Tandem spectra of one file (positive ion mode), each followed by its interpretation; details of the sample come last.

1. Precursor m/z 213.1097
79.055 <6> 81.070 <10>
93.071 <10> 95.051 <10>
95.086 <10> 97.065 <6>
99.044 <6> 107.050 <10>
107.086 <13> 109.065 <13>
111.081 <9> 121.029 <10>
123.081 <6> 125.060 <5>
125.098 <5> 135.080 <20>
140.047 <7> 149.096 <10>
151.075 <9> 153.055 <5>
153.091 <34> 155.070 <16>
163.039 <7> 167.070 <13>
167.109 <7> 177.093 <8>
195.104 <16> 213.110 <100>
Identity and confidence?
Best ion formula, uncertain: C9H18NaO4+. This spectrum alone may not be enough to confirm it. RT = 101 s

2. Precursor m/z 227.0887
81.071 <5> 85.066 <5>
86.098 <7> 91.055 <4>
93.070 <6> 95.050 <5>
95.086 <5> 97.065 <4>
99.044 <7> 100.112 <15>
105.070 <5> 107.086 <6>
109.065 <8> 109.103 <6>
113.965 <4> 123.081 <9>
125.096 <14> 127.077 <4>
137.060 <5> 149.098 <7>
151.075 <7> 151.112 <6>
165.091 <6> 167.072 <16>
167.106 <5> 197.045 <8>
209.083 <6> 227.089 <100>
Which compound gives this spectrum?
By mass alone: 125.096 C8H13O+, 99.044 C5H7O2+, 97.065 C6H9O+, 95.086 C7H11+, 91.055 C7H7+. No confident formula. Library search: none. RT = 95 s

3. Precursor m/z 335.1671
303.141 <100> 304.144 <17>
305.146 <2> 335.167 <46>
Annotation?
Ion C13H28NaO8+, likely [M+Na]+ of C13H28O8; structure open. Likely class: Glycerolipids. This ion alone may not settle the call. RT = 101 s.
Peak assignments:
- 335.167 = C13H28NaO8+ precursor
- 303.141 = C12H24NaO7+ (loss of CH4O)

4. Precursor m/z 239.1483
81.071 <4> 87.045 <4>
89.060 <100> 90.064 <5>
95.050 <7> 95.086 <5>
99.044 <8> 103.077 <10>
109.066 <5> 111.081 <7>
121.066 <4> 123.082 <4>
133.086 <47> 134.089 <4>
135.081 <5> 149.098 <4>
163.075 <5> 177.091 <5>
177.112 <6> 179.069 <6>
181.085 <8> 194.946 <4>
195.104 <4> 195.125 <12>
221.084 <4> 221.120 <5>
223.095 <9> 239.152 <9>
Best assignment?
[M+H]+ of C10H22O6, probably pentaethylene glycol, OCCOCCOCCOCCOCCO. Likely class: Organooxygen compounds. RT = 90 s.
Structure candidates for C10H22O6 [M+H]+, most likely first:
- pentaethylene glycol, OCCOCCOCCOCCOCCO (0.75)
- something else (0.25)
Peak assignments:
- 239.152 = C10H23O6+ precursor
- 135.081 = C9H11O+
- 111.081 = C7H11O+
- 99.044 = C5H7O2+
- 95.086 = C7H11+
- 95.050 = C6H7O+
- 89.060 = C4H9O2+ from *CCOCCO

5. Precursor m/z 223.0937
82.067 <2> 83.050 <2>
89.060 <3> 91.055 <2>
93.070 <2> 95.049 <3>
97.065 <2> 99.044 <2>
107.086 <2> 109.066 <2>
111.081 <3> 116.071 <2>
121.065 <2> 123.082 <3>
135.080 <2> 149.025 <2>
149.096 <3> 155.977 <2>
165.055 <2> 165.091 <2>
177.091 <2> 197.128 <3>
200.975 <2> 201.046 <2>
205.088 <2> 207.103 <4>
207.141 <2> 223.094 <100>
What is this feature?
Best ion formula, uncertain: C10H16NaO4+. RT = 93 s

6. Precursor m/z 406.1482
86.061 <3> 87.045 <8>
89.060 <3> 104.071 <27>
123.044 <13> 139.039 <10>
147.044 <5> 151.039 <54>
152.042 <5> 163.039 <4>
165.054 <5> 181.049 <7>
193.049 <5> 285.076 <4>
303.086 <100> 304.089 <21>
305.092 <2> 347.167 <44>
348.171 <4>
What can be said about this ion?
Ion C20H24NO8+, likely [M+H]+ of C20H23NO8; structure open. RT = 98 s.
Structure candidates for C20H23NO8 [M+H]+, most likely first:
- O=C(O)CCCNCc1c(O)cc(O)c2c1OC(c1ccc(O)c(O)c1)C(O)C2 (in silico) (0.14)
- something else (0.86)
Peak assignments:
- 303.086 = C16H15O6+
- 285.076 = C16H13O5+
- 193.049 = C10H9O4+
- 181.049 = C9H9O4+
- 165.054 = C9H9O3+
- 151.039 = C8H7O3+
- 147.044 = C9H7O2+
- 139.039 = C7H7O3+
- 123.044 = C7H7O2+
- 104.071 = C4H10NO2+
- 87.045 = C4H7O2+

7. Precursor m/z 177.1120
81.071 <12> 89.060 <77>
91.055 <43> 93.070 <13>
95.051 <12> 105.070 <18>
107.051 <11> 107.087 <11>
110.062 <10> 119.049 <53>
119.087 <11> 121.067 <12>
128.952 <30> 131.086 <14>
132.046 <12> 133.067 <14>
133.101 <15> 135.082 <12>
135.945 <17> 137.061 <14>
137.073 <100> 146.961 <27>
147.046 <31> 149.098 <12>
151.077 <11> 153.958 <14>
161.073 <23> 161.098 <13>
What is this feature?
Best ion formula, uncertain: C8H17O4+. Much of the strong signal is not assigned to this ion. RT = 92 s

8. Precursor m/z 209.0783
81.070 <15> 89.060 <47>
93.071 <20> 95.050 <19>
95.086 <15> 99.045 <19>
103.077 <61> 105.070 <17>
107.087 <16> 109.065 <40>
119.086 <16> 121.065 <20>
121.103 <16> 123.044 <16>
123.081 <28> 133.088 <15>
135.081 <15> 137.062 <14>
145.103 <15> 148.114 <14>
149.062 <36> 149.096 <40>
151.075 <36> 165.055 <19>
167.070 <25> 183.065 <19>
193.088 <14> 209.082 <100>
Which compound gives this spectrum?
By mass alone: 123.081 C8H11O+, 109.065 C7H9O+, 99.045 C5H7O2+, 95.086 C7H11+, 95.050 C6H7O+, 89.060 C4H9O2+, 81.070 C6H9+. No confident formula. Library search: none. RT = 88 s

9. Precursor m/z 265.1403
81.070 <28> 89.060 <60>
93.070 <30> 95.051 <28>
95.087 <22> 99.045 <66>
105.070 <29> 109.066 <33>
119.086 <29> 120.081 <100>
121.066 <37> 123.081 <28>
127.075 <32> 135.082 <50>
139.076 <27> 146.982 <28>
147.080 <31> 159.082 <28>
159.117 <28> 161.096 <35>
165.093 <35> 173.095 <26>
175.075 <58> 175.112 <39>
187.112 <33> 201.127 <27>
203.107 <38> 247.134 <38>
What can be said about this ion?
By mass alone: 123.081 C8H11O+, 93.070 C7H9+, 89.060 C4H9O2+, 81.070 C6H9+. No confident formula. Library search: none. RT = 90 s

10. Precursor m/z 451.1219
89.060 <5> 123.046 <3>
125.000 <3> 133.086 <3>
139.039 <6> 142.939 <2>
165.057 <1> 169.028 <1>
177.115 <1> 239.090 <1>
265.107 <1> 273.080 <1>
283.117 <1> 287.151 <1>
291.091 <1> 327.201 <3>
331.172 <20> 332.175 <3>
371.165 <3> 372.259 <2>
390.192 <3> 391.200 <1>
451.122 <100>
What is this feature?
Losses from the precursor: SO3 to 371.165. By mass alone: 139.039 C7H7O3+, 89.060 C4H9O2+. No confident formula. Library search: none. RT = 100 s

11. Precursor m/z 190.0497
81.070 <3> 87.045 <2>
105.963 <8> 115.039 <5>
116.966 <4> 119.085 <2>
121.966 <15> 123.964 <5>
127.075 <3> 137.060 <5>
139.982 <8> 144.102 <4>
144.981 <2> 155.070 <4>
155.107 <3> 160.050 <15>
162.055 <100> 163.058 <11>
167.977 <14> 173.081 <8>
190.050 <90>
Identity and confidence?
Ion C10H8NO3+, likely [M+H]+ of C10H7NO3; structure open. RT = 90 s.
Structure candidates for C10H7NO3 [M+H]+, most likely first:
- Kynurenic acid, O=C(O)c1cc(=O)c2ccccc2[nH]1 (0.34)
- (8-hydroxyquinolin-2-yl) formate, O=COc1ccc2cccc(O)c2n1 (0.10)
- (4-oxo-1H-quinolin-2-yl) formate, O=COc1cc(=O)c2ccccc2[nH]1 (0.04)
- something else (0.52)
Peak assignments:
- 190.050 = C10H8NO3+ precursor
- 162.055 = C9H8NO2+ (loss of CO)

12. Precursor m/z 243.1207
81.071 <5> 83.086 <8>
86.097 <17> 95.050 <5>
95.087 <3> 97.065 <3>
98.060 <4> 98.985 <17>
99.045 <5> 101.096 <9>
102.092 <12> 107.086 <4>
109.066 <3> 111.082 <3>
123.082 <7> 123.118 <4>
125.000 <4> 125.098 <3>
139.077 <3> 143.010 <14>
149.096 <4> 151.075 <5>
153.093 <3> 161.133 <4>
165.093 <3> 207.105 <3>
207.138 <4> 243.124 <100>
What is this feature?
By mass alone: 149.096 C10H13O+, 107.086 C8H11+, 102.092 C5H12NO+, 101.096 C6H13O+, 98.060 C5H8NO+, 86.097 C5H12N+, 83.086 C6H11+, 81.071 C6H9+. No confident formula. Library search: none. RT = 93 s

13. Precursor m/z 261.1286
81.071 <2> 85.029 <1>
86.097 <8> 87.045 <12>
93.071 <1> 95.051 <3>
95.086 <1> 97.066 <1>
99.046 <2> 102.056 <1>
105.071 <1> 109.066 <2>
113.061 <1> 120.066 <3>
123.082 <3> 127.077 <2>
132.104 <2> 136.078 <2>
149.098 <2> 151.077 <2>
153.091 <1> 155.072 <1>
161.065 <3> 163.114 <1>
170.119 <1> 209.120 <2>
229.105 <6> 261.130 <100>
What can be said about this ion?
By mass alone: 153.091 C9H13O2+, 120.066 C4H10NO3+, 87.045 C4H7O2+, 86.097 C5H12N+. No confident formula. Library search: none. RT = 88 s

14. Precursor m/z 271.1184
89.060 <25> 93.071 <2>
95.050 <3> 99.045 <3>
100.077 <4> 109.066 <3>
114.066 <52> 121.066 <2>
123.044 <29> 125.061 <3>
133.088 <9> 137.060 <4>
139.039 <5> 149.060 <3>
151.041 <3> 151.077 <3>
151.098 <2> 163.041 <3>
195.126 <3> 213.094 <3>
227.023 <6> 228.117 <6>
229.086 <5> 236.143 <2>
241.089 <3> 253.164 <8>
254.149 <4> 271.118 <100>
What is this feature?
By mass alone: 139.039 C7H7O3+, 123.044 C7H7O2+, 114.066 C4H8N3O+, 89.060 C4H9O2+. No confident formula. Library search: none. RT = 97 s

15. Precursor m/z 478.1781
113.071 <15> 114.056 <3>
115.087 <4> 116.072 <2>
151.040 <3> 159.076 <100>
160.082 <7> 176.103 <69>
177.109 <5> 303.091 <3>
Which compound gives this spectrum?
By mass alone: 159.076 C6H11N2O3+, 113.071 C5H9N2O+. No confident formula. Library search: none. RT = 87 s

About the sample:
Source given for the study: environmental samples
MS platform: Q Exactive
Preparation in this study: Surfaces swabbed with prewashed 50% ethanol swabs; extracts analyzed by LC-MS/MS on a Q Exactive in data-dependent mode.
Setting: roommates apartment
Extract: 50% ethanol swab
Material: surface swab
Title: MS Human Habitat Group 4
